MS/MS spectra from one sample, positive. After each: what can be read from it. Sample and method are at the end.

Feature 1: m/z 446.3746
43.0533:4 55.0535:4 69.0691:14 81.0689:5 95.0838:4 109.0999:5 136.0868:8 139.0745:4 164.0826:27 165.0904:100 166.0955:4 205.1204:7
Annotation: Tentative formulas, best first: C27H48N3O2+ (56% of fragment height). Top candidate: [M+H]+ of C27H47N3O2. Under C27H48N3O2+: fragment formulas: 165.0904 C10H13O2+, 139.0745 C8H11O2+, 136.0868 C7H10N3+, 109.0999 C8H13+, 81.0689 C6H9+, 69.0691 C5H9+, 55.0535 C4H7+, 43.0533 C3H7+. It comes off at 210 s.

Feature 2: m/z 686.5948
57.0331:7[C3H5O+] 57.0692:29[C4H9+] 67.0533:9[C5H7+] 69.0692:11[C5H9+] 71.0850:24[C5H11+] 81.0688:20[C6H9+] 83.0845:17[C6H11+] 85.1004:16[C6H13+] 95.0846:22[C7H11+] 97.1005:10[C7H13+] 109.1005:25[C8H13+] 121.0998:10 123.1167:12[C9H15+] 135.1155:8[C10H15+] 239.2363:12[C16H31O+] 257.2458:9 311.2565:9[C19H35O3+] 313.2733:100[C19H37O3+]
Annotation: C40H80NO7+; most likely C40H76O7 as [M+NH4]+. No structure assigned. Estimated probability 0.85. It comes off at 212 s.

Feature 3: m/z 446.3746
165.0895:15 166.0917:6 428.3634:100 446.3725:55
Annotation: Tentative formulas, best first: C27H48N3O2+ (42% of fragment height). Top candidate: [M+H]+ of C27H47N3O2. It comes off at 213 s.

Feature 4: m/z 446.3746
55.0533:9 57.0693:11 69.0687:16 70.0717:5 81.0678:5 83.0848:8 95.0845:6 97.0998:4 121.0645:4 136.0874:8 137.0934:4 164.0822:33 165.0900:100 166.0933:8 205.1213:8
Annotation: Low-mass fragments fit 83.0848 C6H11+, 57.0693 C4H9+. It comes off at 214 s.

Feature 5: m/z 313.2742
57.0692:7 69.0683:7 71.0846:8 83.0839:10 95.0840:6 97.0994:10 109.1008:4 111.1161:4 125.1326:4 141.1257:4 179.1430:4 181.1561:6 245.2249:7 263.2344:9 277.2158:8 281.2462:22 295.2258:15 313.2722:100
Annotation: C19H37O3+; most likely C19H36O3 as [M+H]+. No structure assigned. It comes off at 214 s.

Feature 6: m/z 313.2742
43.0530:29 55.0519:16 57.0685:100 69.0692:68[C5H9+] 71.0848:93[C5H11+] 81.0683:30 83.0842:46 85.0995:28 95.0846:56[C7H11+] 97.1006:34[C7H13+] 99.0791:18 109.1001:34[C8H13+] 119.0841:14 133.0999:20[C10H13+] 135.1159:14[C10H15+] 141.1261:36[C9H17O+] 277.2133:14 313.2719:28[C19H37O3+ precursor]
Annotation: C19H37O3+; most likely C19H36O3 as [M+H]+. No structure assigned. A better scan would help confirm this. Estimated probability 0.73. It comes off at 215 s.
Candidates for C19H36O3 [M+H]+, with the chance of each: Methyl 10-oxooctadecanoate, CCCCCCCCC(=O)CCCCCCCCC(=O)OC (13%); not listed (87%)

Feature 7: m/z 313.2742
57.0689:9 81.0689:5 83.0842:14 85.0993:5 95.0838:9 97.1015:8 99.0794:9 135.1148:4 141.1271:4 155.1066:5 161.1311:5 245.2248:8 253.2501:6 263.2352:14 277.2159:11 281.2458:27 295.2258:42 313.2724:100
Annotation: C19H37O3+; most likely C19H36O3 as [M+H]+. No structure assigned. It comes off at 216 s.

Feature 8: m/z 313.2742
43.0525:18 55.0535:28[C4H7+] 57.0319:20 57.0690:100[C4H9+] 67.0532:21[C5H7+] 69.0687:22[C5H9+] 71.0846:67[C5H11+] 81.0687:54[C6H9+] 83.0842:41 85.0990:26 95.0847:36[C7H11+] 97.1000:31[C7H13+] 99.0780:14 107.0846:24[C8H11+] 109.0999:22[C8H13+] 123.1157:20[C9H15+] 141.1257:39 313.2742:19[C19H37O3+ precursor]
Annotation: C19H37O3+; most likely C19H36O3 as [M+H]+. No structure assigned. A better scan would help confirm this. Estimated probability 0.73. It comes off at 217 s.
Candidates for C19H36O3 [M+H]+, with the chance of each: Methyl 10-oxooctadecanoate, CCCCCCCCC(=O)CCCCCCCCC(=O)OC (13%); not listed (87%)

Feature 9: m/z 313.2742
41.0376:31[C3H5+] 43.0161:19 43.0531:79 55.0532:100[C4H7+] 57.0327:38[C3H5O+] 57.0691:83[C4H9+] 67.0536:38[C5H7+] 69.0685:37 71.0846:54[C5H11+] 77.0379:10[C6H5+] 79.0525:22 81.0688:42[C6H9+] 83.0854:14[C6H11+] 91.0532:19[C7H7+] 93.0687:14[C7H9+] 95.0839:29 97.0624:17 109.0997:10
Annotation: C19H37O3+; most likely C19H36O3 as [M+H]+. No structure assigned. A better scan would help confirm this. Estimated probability 0.73. It comes off at 217 s.
Candidates for C19H36O3 [M+H]+, with the chance of each: Methyl 10-oxooctadecanoate, CCCCCCCCC(=O)CCCCCCCCC(=O)OC (13%); not listed (87%)

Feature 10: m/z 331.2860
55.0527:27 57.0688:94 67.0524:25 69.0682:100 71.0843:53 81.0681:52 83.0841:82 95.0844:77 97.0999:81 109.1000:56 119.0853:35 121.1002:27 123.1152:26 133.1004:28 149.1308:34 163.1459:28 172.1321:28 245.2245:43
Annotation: Best ion formula, uncertain: C19H39O4+. A better scan would help confirm this. It comes off at 218 s.

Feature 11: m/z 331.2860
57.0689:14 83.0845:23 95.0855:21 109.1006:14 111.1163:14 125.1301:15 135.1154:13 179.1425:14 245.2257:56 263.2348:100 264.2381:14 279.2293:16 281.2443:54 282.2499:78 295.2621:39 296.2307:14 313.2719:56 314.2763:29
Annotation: C19H39O4+; most likely C19H38O4 as [M+H]+. No structure assigned. It comes off at 220 s.

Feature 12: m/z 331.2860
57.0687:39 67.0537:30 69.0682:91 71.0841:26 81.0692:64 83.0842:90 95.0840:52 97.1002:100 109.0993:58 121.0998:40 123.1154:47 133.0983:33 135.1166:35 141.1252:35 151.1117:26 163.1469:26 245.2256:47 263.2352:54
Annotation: Best ion formula, uncertain: C19H39O4+. A better scan would help confirm this. It comes off at 220 s.

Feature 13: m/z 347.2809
81.0688:8[C6H9+] 95.0841:7 113.0956:5[C7H13O+] 123.1161:8[C9H15+] 137.1322:5[C10H17+] 243.2095:10[C18H27+] 261.2200:12[C18H29O+ (CH10O4 lost)] 262.2238:9 279.2313:100[C18H31O2+ (CH8O3 lost)] 280.2350:26 293.2465:39[C19H33O2+ (3 H2O lost)] 294.2499:6 298.2445:5 311.2578:60[C19H35O3+ (2 H2O lost)] 312.2609:8 313.2721:7 329.2674:7[C19H37O4+ (H2O lost)] 330.2714:7
Annotation: Best ion formula, uncertain: C19H39O5+. Another ion of the same compound would help confirm this. Estimated probability 0.78. It comes off at 221 s.

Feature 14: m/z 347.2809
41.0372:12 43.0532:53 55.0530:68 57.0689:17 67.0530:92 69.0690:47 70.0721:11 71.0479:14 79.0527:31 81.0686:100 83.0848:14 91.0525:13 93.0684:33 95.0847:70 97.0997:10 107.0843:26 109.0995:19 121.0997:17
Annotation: The ion is C19H39O5+. Another ion of the same compound would help confirm this. It comes off at 222 s.

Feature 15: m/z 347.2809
81.0687:10[C6H9+] 95.0842:8 113.0948:6[C7H13O+] 123.1155:9 137.1309:5 227.1621:5 243.2091:7[C18H27+] 261.2198:17[C18H29O+ (CH10O4 lost)] 262.2239:5 279.2311:100[C18H31O2+ (CH8O3 lost)] 280.2338:25 293.2466:43[C19H33O2+ (3 H2O lost)] 297.2416:7[C18H33O3+ (CH6O2 lost)] 298.2455:9 311.2573:63[C19H35O3+ (2 H2O lost)] 312.2609:8 329.2683:7[C19H37O4+ (H2O lost)] 347.2773:6[C19H39O5+ precursor]
Annotation: Best ion formula, uncertain: C19H39O5+. Another ion of the same compound would help confirm this. Estimated probability 0.70. It comes off at 223 s.

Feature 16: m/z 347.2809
41.0379:12[C3H5+] 43.0170:11[C2H3O+] 43.0532:54[C3H7+] 55.0535:59[C4H7+] 57.0690:19[C4H9+] 67.0533:100[C5H7+] 69.0691:36[C5H9+] 71.0482:9[C4H7O+] 79.0533:28[C6H7+] 81.0686:83 83.0848:14[C6H11+] 91.0535:10[C7H7+] 93.0690:35[C7H9+] 95.0846:62[C7H11+] 105.0689:10[C8H9+] 107.0846:17[C8H11+] 109.0999:17[C8H13+] 119.0835:9
Annotation: Best ion formula, uncertain: C19H39O5+. Estimated probability 0.73. It comes off at 224 s.

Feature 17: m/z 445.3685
43.0167:15[C2H3O+] 43.0533:20[C3H7+] 55.0530:50 57.0689:23[C4H9+] 69.0689:65[C5H9+] 71.0844:12[C5H11+] 81.0692:24[C6H9+] 83.0842:27 93.0683:15 95.0848:17[C7H11+] 97.1003:15[C7H13+] 107.0842:12 109.1004:15[C8H13+] 137.0944:12 139.0746:17[C8H11O2+] 149.0950:22[C10H13O+] 165.0897:100[C10H13O2+] 177.0909:14[C11H13O2+]
Annotation: The ion is C29H49O3+. A better scan would help confirm this. Estimated probability 0.96. It comes off at 225 s.
Candidates for C29H48O3 [M+H]+, with the chance of each: Cc1c(C)c2c(c(C)c1O)CC(=O)C(C)(CCCC(C)CCCC(C)CCCC(C)C)O2 (7%); Cc1c(C)c2c(c(C=O)c1O)CCC(C)(CCCC(C)CCCC(C)CCCC(C)C)O2 (7%); Cc1cc2c(c(C)c1OC=O)CCC(C)(CCCC(C)CCCC(C)CCCC(C)C)O2 (6%); Cc1c(OC=O)cc2c(c1C)OC(C)(CCCC(C)CCCC(C)CCCC(C)C)CC2 (4%); Cc1c(O)c(C=O)c(C)c2c1CCC(C)(CCCC(C)CCCC(C)CCCC(C)C)O2 (4%); not listed (72%)

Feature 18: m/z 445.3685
43.0536:17[C3H7+] 55.0536:40[C4H7+] 57.0693:40[C4H9+] 69.0689:67[C5H9+] 71.0846:16[C5H11+] 81.0696:21[C6H9+] 83.0848:30[C6H11+] 93.0681:17 95.0852:27[C7H11+] 97.1008:18[C7H13+] 107.0851:15[C8H11+] 121.1001:14[C9H13+] 137.0957:16[C9H13O+] 139.0752:20[C8H11O2+] 149.0953:29[C10H13O+] 165.0901:100[C10H13O2+] 177.0906:16[C11H13O2+] 203.1064:13[C13H15O2+]
Annotation: Best ion formula, uncertain: C29H49O3+. Estimated probability 0.51. It comes off at 227 s.

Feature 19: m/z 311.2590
41.0379:27[C3H5+] 43.0530:55 55.0172:21[C3H3O+] 55.0533:94[C4H7+] 57.0689:33[C4H9+] 67.0530:100 69.0687:23 71.0485:12[C4H7O+] 71.0847:23[C5H11+] 77.0369:17 79.0526:36 81.0329:11[C5H5O+] 81.0688:41[C6H9+] 83.0844:19[C6H11+] 91.0531:23[C7H7+] 93.0679:46 95.0849:42[C7H11+] 107.0830:18
Annotation: The ion is C19H35O3+. Estimated probability 0.99. It comes off at 229 s.

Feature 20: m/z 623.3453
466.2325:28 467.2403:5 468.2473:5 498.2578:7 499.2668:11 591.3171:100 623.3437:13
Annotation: Mass differences fit CH4O to 591.3171. Tentative formulas, best first: C34H47N4O7+ (97% of fragment height). It comes off at 250 s.

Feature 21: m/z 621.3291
373.1739:27[C20H25N2O5+] 464.2169:22[C26H30N3O5+] 465.2255:12[C28H33O6+] 466.2314:5 496.2433:20[C27H34N3O6+] 497.2514:23[C29H37O7+] 589.3007:100[C33H41N4O6+ (CH4O lost)] 621.3274:25[C34H45N4O7+ precursor]
Annotation: Best ion formula, uncertain: C34H45N4O7+. A better scan would help confirm this. Estimated probability 0.73. It comes off at 252 s.

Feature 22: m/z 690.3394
213.1228:100[C10H17N2O3+] 326.2075:4 424.1904:9 460.2114:7 478.2220:7[C28H32NO6+] 606.2960:8 636.3071:16 672.3281:12 690.3390:10[C30H52N5O11S+ precursor]
Annotation: C30H52N5O11S+; most likely C30H51N5O11S as [M+H]+. No structure assigned. A better scan would help confirm this. Estimated probability 0.85. It comes off at 264 s.
Candidates for C30H51N5O11S [M+H]+, with the chance of each: CSCCC(NCC(=O)C(O)C(O)C(O)CO)C(=O)NC(C)C(=O)NC(CC(C)C)C(=O)N1CCCC1C(=O)N1CCCC1C(=O)O (in silico) (16%); not listed (84%)

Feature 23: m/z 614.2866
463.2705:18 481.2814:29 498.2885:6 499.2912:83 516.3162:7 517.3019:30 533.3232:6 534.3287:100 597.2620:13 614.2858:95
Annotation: Best ion formula, uncertain: C26H49N2O10S2+. The selected precursor is its M+1 isotope peak. Estimated probability 0.70. It comes off at 265 s.

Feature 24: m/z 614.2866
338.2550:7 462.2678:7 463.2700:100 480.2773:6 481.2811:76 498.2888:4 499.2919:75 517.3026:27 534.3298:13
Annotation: C26H49N2O10S2+; most likely C26H45NO10S2 as [M+NH4]+. No structure assigned. The selected precursor is its M+1 isotope peak. Estimated probability 0.74. It comes off at 265 s.

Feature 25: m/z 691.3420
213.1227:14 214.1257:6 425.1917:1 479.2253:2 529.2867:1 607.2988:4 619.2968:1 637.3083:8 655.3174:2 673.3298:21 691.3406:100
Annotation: C30H52N5O11S+; most likely C30H51N5O11S as [M+H]+. No structure assigned. The selected precursor is its M+1 isotope peak. Estimated probability 0.77. It comes off at 267 s.

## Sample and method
Source: Mus musculus
MS platform: Agilent 6545 series quadrupole
Time: day 0
Strain: C57BL/6
Material: feces
Mouse group: A
Treatment: naive, no treatment
Project: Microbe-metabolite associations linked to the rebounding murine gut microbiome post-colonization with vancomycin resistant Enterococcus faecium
